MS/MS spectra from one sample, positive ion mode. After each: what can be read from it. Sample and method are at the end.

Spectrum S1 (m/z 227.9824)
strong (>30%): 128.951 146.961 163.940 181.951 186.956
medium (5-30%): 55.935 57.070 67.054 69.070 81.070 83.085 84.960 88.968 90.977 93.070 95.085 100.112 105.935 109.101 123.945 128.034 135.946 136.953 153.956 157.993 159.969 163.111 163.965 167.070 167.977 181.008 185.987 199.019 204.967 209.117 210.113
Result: Likely iron adduct ion: FeC6H8N2O4+. Retention 90 s.

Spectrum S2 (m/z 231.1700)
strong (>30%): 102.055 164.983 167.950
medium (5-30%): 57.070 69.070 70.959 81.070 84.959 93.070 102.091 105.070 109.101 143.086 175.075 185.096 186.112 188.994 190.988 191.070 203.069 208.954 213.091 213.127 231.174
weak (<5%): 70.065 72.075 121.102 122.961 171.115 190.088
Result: Composition C11H23N2O3+; not identified further. This scan alone may not settle the call. Retention 92 s.

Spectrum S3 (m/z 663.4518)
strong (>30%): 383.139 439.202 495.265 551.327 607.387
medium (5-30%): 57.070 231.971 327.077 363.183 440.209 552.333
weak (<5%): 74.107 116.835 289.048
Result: Likely Tris(2,4-di-tert-butylphenyl)phosphate, CC(C)(C)c1ccc(OP(=O)(Oc2ccc(C(C)(C)C)cc2C(C)(C)C)Oc2ccc(C(C)(C)C)cc2C(C)(C)C)c(C(C)(C)C)c1 or a close isomer (C42H63O4P, [M+H]+). Likely class: Organic phosphoric acids and derivatives. Retention 92 s.
Candidates for C42H63O4P [M+H]+, with the chance of each: Tris(2,4-di-tert-butylphenyl)phosphate, CC(C)(C)c1ccc(OP(=O)(Oc2ccc(C(C)(C)C)cc2C(C)(C)C)Oc2ccc(C(C)(C)C)cc2C(C)(C)C)c(C(C)(C)C)c1: 0.30; tris(3,5-ditert-butylphenyl) phosphate, CC(C)(C)c1cc(OP(=O)(Oc2cc(C(C)(C)C)cc(C(C)(C)C)c2)Oc2cc(C(C)(C)C)cc(C(C)(C)C)c2)cc(C(C)(C)C)c1: 0.05; tris[2-(2,4,4-trimethylpentan-2-yl)phenyl] phosphate, CC(C)(C)CC(C)(C)c1ccccc1OP(=O)(Oc1ccccc1C(C)(C)CC(C)(C)C)Oc1ccccc1C(C)(C)CC(C)(C)C: 0.05; something else: 0.60
Peak assignments: 551.327: C34H48O4P+ loss of C8H16; 495.265: C30H40O4P+ loss of C12H24; 439.202: C26H32O4P+; 383.139: C22H24O4P+; 327.077: C18H16O4P+; 57.070: C4H9+

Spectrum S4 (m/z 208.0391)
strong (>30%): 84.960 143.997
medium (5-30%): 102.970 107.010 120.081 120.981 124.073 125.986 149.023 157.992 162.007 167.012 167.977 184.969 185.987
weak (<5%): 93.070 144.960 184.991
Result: Likely calcium adduct ion: CaC7H10N3O2+. Retention 93 s.

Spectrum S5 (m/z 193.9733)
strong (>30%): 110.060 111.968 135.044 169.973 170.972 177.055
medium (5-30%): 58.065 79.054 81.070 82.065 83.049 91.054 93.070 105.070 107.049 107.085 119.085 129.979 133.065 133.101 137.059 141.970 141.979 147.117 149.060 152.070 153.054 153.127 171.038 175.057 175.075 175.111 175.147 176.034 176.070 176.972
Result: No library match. Formula: undetermined. Retention 93 s.

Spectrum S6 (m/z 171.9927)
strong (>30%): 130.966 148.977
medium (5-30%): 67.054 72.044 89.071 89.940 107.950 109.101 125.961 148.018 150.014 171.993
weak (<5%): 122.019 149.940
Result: Likely inorganic or metal-containing ion. Retention 94 s.

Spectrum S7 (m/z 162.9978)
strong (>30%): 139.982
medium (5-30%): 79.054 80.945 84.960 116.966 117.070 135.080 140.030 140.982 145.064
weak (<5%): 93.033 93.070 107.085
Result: Likely inorganic or metal-containing ion. This scan alone may not settle the call. Retention 95 s.

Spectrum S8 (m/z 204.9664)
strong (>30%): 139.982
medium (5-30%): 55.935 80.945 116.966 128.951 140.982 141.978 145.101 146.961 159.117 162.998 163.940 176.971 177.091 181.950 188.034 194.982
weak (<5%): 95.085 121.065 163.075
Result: Likely inorganic or metal-containing ion. Retention 96 s.

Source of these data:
Mass spectrometer: Q Exactive
Sample metadata: material: fungal culture extract; method: C18 reverse phase, positive ESI, Q Exactive; time: 3 weeks; run type: medium control; extract: ethyl acetate
Title: Chemical and Genetic Fungal Diversity
Keywords: LCMS, ALTERNARIA
Repository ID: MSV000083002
